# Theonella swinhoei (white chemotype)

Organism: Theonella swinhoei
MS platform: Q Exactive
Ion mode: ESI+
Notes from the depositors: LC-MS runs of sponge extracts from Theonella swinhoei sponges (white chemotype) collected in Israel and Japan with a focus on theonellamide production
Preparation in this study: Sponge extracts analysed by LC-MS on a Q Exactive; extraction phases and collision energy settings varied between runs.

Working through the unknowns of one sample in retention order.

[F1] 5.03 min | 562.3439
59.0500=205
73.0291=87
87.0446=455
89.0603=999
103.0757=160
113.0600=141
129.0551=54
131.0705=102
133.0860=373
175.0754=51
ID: By mass alone: 131.0705 C6H11O3+, 129.0551 C6H9O3+, 113.0600 C6H9O2+, 103.0757 C5H11O2+, 89.0603 C4H9O2+, 87.0446 C4H7O2+, 73.0291 C3H5O2+, 59.0500 C3H7O+.

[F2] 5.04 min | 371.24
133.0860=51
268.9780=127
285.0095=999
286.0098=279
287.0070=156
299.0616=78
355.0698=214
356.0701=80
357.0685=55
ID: Reads as siloxane background ion.

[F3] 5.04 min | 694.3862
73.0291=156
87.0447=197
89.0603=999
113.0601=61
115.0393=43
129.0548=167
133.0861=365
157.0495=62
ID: By mass alone: 133.0861 C6H13O3+, 129.0548 C6H9O3+, 113.0601 C6H9O2+, 89.0603 C4H9O2+, 87.0447 C4H7O2+, 73.0291 C3H5O2+.

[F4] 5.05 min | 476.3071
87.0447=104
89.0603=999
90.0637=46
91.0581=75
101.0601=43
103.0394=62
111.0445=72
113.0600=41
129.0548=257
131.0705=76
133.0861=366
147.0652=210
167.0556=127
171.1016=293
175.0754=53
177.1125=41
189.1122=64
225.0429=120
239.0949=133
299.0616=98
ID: By mass alone: 133.0861 C6H13O3+, 131.0705 C6H11O3+, 129.0548 C6H9O3+, 111.0445 C6H7O2+, 103.0394 C4H7O3+, 89.0603 C4H9O2+, 87.0447 C4H7O2+.

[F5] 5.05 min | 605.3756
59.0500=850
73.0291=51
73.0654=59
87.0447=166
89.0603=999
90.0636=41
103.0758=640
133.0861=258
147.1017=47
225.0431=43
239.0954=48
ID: By mass alone: 133.0861 C6H13O3+, 103.0758 C5H11O2+, 89.0603 C4H9O2+, 87.0447 C4H7O2+, 73.0654 C4H9O+, 73.0291 C3H5O2+, 59.0500 C3H7O+.

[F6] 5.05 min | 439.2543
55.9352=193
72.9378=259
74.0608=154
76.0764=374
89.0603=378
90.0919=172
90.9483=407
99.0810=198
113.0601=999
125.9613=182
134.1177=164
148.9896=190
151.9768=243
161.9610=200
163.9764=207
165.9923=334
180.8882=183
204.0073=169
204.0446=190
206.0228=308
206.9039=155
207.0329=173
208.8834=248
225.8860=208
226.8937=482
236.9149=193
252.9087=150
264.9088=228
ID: By mass alone: 134.1177 C6H16NO2+, 113.0601 C6H9O2+, 99.0810 C6H11O+, 90.0919 C4H12NO+, 89.0603 C4H9O2+, 76.0764 C3H10NO+, 74.0608 C3H8NO+.

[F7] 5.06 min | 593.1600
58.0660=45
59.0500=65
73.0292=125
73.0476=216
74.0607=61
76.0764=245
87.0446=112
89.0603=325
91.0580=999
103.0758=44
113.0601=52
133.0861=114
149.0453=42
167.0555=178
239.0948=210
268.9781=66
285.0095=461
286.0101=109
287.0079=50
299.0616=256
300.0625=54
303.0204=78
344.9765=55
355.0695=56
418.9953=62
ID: By mass alone: 133.0861 C6H13O3+, 113.0601 C6H9O2+, 89.0603 C4H9O2+, 87.0446 C4H7O2+, 76.0764 C3H10NO+, 74.0607 C3H8NO+, 73.0292 C3H5O2+, 59.0500 C3H7O+.

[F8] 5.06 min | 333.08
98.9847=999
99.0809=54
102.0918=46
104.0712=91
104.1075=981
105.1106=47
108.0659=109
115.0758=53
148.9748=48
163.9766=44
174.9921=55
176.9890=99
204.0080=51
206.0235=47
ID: By mass alone: 115.0758 C6H11O2+, 108.0659 C3H10NO3+, 104.1075 C5H14NO+, 104.0712 C4H10NO2+, 99.0809 C6H11O+.
